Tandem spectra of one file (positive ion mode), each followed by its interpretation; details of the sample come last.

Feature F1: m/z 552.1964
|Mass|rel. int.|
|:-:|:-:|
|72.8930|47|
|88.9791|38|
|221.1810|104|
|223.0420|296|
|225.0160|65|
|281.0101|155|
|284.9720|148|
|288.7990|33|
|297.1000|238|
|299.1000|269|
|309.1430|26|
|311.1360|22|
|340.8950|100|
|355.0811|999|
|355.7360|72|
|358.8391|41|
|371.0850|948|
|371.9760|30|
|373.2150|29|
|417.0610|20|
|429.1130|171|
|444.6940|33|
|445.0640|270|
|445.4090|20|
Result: Reads as siloxane background ion. A better scan would help confirm this. Observed at 457 s.

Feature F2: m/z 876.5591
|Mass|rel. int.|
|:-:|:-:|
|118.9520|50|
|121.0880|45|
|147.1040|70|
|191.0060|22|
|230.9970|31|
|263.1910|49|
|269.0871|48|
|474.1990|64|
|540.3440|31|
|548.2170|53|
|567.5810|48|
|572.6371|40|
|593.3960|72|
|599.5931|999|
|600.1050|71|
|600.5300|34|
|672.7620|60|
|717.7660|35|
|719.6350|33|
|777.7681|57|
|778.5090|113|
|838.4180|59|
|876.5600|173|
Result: Ion formula probably C45H83NO13P+. Observed at 461 s.

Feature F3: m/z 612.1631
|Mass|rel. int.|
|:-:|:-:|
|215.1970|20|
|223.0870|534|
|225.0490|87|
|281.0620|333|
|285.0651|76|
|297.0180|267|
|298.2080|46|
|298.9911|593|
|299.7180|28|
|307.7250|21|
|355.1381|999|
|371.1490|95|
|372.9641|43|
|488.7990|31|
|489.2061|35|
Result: Reads as siloxane background ion. A better scan would help confirm this. Observed at 461 s.

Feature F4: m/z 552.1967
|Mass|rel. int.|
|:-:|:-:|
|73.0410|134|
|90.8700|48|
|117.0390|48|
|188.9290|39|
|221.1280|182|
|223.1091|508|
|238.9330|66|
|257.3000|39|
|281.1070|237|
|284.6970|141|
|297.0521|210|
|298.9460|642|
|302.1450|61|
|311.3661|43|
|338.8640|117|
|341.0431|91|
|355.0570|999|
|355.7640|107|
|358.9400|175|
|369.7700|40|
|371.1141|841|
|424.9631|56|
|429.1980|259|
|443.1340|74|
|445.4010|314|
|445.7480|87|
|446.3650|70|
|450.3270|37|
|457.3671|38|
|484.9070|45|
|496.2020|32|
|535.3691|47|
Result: Reads as siloxane background ion. A better scan would help confirm this. Observed at 462 s.

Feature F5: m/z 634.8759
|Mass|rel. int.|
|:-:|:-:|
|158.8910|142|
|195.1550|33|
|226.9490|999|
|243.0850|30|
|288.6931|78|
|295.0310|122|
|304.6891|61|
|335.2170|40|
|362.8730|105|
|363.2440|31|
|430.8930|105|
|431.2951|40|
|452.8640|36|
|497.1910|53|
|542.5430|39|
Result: Reads as inorganic or metal-containing ion. Observed at 462 s.

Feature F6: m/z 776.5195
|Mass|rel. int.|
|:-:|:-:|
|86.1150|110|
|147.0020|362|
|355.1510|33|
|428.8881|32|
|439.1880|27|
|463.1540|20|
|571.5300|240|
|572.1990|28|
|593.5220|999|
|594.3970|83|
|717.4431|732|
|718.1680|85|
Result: Ion formula probably C42H76NNaO8P+. Observed at 463 s.

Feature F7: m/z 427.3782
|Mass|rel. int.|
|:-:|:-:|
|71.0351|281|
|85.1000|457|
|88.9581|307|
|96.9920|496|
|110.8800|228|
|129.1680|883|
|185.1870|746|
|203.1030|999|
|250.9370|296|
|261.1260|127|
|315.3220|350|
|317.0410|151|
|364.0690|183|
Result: Composition C26H51O4+; not identified further. A better scan would help confirm this. Observed at 464 s.

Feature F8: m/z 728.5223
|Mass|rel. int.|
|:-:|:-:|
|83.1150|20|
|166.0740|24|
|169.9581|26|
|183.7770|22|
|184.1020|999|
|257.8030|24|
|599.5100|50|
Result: Ion formula probably C40H75NO8P+. A better scan would help confirm this. Observed at 466 s.

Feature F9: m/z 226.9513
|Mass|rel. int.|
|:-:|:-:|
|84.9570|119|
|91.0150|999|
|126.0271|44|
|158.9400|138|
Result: Probably not a sample metabolite as such: salt cluster ion, C3HO4F3Na3+. A better scan would help confirm this. Observed at 467 s.

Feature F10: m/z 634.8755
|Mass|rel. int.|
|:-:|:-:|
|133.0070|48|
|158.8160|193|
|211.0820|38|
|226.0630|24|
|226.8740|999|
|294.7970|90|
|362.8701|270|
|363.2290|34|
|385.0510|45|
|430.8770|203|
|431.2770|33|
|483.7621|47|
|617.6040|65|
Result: Reads as inorganic or metal-containing ion. Observed at 467 s.

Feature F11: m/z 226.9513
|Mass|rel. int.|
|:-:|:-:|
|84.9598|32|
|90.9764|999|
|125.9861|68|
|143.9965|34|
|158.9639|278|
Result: Probably not a sample metabolite as such: salt cluster ion, C3HO4F3Na3+. Observed at 468 s.

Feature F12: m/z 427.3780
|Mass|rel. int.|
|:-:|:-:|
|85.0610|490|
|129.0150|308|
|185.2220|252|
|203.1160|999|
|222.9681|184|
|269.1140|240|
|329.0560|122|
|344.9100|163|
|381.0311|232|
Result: Composition C26H51O4+; not identified further. A better scan would help confirm this. Observed at 468 s.

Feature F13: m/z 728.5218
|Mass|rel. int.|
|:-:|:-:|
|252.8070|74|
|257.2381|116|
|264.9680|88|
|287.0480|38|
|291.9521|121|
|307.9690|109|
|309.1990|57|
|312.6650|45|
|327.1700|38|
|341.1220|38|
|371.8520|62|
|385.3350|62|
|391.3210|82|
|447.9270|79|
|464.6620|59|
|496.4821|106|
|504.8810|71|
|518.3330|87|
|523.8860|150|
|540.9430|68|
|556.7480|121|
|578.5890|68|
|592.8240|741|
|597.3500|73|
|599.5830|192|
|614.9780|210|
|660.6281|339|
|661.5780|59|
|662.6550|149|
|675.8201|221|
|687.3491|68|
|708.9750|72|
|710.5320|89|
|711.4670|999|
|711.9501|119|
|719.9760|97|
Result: Ion formula probably C40H75NO8P+. Some main peaks are unassigned, so the spectrum may be mixed. Observed at 470 s.

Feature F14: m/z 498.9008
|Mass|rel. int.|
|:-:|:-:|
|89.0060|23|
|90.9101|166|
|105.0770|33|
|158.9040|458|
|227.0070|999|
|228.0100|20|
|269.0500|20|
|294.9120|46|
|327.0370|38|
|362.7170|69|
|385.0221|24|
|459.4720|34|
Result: Reads as inorganic or metal-containing ion. A better scan would help confirm this. Observed at 471 s.

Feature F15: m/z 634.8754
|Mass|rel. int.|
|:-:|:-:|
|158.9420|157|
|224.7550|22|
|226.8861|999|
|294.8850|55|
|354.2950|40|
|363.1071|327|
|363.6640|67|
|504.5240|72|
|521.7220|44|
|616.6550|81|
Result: Reads as inorganic or metal-containing ion. Observed at 472 s.

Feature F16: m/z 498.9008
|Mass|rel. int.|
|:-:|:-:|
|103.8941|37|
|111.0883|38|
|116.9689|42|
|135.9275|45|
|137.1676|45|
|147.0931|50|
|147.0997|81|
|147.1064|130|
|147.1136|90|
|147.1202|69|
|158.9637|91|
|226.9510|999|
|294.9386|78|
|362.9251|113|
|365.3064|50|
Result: Reads as inorganic or metal-containing ion. Observed at 472 s.

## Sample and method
Organism or sample type: Komagataella phaffii
Mass spectrometer: Orbitrap ID-X
Study design: Lipidomics of the yeast Komagataella phaffii by reverse-phase LC-MS/MS and MSn on an Orbitrap ID-X. The data set serves lipid annotation using MS3 fragmentation; no experimental groups are compared.
Run details: method: reverse phase, positive mode, MSn (MS3) on Orbitrap ID-X; material: yeast cells
Data set: Komagataella phaffii lipids RP IDX
Tags: yeast, RP, lipids
Accession: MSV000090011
